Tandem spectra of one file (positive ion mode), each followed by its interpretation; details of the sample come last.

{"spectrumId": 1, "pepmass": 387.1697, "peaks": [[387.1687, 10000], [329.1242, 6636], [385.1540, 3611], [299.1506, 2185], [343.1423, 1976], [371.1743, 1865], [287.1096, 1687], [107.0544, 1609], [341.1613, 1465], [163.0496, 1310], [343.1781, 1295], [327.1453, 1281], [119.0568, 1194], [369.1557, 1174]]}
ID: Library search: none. No formula scored well. Precursor loses CO2 to 343.1781. Retention 109 s.

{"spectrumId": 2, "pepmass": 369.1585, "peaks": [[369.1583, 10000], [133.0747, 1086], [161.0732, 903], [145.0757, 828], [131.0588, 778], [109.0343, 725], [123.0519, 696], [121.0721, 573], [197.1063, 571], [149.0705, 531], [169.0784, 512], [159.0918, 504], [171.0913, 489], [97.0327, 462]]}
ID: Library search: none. No formula scored well. By mass alone: 149.0705 C8H9N2O+. Retention 107 s.

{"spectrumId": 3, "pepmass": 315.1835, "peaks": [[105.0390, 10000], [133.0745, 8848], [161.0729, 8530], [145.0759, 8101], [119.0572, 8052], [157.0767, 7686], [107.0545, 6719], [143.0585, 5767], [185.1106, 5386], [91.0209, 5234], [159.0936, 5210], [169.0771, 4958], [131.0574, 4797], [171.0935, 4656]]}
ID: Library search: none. No formula scored well. Retention 108 s.

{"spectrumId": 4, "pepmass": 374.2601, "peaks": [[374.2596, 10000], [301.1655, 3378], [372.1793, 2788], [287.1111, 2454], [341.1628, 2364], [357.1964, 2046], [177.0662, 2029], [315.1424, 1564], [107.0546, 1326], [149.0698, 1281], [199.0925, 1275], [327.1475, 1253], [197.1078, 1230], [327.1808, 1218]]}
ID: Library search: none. No formula scored well. Retention 110 s.

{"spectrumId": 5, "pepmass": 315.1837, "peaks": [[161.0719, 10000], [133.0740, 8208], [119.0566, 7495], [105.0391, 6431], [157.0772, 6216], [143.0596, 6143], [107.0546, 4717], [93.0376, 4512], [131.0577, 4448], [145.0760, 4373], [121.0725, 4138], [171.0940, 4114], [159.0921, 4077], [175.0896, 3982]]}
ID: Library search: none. No formula scored well. Retention 102 s.

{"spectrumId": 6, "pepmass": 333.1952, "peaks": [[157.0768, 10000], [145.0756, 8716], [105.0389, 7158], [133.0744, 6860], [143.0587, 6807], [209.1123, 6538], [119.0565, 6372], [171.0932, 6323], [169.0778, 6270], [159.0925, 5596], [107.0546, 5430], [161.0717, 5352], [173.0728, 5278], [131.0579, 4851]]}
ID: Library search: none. No formula scored well. Retention 105 s.

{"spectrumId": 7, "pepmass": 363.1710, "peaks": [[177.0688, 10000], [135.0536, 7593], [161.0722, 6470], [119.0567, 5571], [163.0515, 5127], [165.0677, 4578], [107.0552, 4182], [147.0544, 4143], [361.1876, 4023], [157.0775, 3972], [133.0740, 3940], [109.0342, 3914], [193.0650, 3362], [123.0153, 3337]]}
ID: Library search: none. No formula scored well. Retention 98 s.

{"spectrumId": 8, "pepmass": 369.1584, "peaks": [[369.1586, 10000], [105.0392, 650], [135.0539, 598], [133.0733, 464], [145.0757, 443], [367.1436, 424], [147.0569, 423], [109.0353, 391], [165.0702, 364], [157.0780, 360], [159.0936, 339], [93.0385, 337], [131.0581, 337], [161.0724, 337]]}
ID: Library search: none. No formula scored well. By mass alone: 165.0702 C13H9+. Retention 97 s.

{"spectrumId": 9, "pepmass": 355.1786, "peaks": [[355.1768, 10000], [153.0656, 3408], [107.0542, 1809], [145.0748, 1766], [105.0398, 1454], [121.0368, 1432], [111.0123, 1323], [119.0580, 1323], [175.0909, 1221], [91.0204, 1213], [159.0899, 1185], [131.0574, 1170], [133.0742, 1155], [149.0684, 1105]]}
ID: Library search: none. No formula scored well. By mass alone: 153.0656 C7H9N2O2+. Retention 93 s.

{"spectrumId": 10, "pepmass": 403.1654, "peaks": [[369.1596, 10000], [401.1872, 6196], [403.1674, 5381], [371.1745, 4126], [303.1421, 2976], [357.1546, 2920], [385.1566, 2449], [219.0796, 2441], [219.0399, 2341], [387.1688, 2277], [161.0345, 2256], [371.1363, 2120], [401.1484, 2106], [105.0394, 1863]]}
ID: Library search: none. No formula scored well. Retention 109 s.

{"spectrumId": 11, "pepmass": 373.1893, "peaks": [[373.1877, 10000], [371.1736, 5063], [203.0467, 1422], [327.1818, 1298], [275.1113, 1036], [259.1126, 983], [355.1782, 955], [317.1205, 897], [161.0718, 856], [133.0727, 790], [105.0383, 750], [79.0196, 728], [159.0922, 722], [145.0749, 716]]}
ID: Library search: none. No formula scored well. Precursor loses H2O to 355.1782. Retention 91 s.

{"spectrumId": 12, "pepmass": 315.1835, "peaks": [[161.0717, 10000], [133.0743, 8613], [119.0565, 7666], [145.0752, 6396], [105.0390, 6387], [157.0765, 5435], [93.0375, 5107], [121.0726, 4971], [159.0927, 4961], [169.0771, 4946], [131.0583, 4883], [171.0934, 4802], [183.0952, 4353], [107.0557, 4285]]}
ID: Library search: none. No formula scored well. Retention 106 s.

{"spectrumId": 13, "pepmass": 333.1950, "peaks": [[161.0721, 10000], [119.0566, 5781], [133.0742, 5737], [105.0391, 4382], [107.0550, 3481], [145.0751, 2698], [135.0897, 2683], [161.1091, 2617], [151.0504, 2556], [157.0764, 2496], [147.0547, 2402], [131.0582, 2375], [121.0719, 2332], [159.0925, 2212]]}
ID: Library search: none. No formula scored well. Retention 92 s.

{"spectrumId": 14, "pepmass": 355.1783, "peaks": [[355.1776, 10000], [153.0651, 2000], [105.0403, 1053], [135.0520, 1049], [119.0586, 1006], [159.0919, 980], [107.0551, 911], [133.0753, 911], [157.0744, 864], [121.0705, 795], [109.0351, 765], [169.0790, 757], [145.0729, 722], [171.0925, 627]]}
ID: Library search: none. No formula scored well. Retention 103 s.

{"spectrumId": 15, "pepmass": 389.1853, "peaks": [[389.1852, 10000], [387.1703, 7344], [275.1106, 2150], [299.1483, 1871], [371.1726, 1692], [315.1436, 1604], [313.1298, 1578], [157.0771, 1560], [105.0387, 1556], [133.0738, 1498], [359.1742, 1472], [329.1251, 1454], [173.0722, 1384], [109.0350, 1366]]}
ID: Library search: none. No formula scored well. Precursor loses CH2O to 359.1742. Retention 95 s.

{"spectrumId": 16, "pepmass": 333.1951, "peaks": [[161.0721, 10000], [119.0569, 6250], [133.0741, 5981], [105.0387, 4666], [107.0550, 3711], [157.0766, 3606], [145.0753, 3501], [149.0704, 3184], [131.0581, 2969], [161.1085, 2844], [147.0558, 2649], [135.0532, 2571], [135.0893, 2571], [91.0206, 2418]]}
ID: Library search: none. No formula scored well. Retention 93 s.

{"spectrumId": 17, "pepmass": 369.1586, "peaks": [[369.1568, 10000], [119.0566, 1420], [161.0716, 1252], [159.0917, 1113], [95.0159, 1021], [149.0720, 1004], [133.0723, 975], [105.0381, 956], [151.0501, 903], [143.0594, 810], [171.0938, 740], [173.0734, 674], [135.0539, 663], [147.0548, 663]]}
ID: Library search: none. No formula scored well. By mass alone: 147.0548 C8H7N2O+. Retention 101 s.

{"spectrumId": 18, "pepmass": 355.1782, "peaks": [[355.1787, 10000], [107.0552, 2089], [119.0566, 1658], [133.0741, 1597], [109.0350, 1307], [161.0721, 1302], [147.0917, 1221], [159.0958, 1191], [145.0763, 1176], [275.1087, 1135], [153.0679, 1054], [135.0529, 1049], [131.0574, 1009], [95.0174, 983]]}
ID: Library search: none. No formula scored well. Retention 101 s.

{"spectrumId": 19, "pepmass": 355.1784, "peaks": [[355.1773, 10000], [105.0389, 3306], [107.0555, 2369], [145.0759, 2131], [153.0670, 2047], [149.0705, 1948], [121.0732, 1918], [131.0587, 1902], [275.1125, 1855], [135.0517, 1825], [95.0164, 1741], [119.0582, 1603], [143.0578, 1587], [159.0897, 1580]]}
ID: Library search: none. No formula scored well. By mass alone: 149.0705 C8H9N2O+. Retention 108 s.

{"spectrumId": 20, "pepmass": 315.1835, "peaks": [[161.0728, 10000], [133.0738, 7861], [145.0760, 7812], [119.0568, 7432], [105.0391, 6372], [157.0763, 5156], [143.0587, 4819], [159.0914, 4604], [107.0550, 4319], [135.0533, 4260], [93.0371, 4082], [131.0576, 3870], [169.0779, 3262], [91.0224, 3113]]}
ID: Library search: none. No formula scored well. Retention 92 s.

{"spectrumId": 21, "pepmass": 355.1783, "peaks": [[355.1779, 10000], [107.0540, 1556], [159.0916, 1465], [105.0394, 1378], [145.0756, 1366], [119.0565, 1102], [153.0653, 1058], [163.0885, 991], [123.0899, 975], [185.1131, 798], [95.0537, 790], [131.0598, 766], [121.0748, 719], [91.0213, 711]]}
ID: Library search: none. No formula scored well. Retention 105 s.

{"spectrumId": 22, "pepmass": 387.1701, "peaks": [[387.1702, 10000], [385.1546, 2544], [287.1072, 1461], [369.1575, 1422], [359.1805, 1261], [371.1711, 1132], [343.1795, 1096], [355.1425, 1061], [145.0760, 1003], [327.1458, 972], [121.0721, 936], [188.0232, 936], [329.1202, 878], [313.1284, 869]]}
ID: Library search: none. No formula scored well. Precursor loses CH4O to 355.1425, CO2 to 343.1795. Retention 102 s.

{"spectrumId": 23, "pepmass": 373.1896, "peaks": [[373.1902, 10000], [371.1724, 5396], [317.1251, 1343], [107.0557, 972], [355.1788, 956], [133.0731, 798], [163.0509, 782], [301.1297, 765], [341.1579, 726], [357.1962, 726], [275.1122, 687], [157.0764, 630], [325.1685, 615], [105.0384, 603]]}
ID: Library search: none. Ranked ion formulas (unconfirmed): C17H30N2O5P+ (score 0.09, explains 47%). Precursor loses H2O to 355.1788. Retention 94 s.

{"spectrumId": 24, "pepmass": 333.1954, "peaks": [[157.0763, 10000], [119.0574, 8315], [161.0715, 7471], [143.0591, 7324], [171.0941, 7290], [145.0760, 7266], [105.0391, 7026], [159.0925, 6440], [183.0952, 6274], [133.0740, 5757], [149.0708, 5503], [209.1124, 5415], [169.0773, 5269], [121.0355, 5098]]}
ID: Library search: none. No formula scored well. Retention 107 s.

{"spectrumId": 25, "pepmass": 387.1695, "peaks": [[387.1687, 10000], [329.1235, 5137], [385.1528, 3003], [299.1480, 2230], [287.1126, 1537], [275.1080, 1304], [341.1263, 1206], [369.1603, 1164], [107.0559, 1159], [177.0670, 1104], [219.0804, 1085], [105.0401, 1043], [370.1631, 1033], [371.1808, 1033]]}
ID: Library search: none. No formula scored well. Precursor loses C2H6O to 341.1263. Retention 110 s.

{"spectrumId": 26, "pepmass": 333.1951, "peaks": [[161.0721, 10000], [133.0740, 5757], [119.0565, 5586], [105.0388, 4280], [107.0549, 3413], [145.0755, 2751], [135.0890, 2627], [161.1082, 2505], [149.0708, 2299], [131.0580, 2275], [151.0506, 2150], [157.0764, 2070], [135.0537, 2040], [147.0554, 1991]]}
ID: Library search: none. No formula scored well. Retention 90 s.

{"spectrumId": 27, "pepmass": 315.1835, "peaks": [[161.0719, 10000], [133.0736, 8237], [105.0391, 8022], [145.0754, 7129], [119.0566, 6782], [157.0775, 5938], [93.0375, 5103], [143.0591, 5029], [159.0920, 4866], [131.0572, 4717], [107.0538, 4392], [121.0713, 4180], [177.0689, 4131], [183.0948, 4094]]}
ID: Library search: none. No formula scored well. Retention 105 s.

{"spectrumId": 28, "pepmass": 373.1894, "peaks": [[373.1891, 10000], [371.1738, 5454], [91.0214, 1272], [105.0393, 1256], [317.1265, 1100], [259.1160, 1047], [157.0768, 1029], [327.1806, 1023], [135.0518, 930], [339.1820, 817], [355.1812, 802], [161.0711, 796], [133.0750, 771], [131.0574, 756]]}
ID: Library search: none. No formula scored well. Precursor loses C4H8 to 317.1265. Retention 92 s.

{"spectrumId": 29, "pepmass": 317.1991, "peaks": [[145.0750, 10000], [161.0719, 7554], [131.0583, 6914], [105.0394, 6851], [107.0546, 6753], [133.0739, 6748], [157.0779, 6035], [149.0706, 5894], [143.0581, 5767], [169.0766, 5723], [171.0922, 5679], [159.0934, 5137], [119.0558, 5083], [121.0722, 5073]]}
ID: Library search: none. No formula scored well. Retention 97 s.

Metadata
Species: Lobophytum sp.
Instrument: maXis
Material: soft coral extract
Project: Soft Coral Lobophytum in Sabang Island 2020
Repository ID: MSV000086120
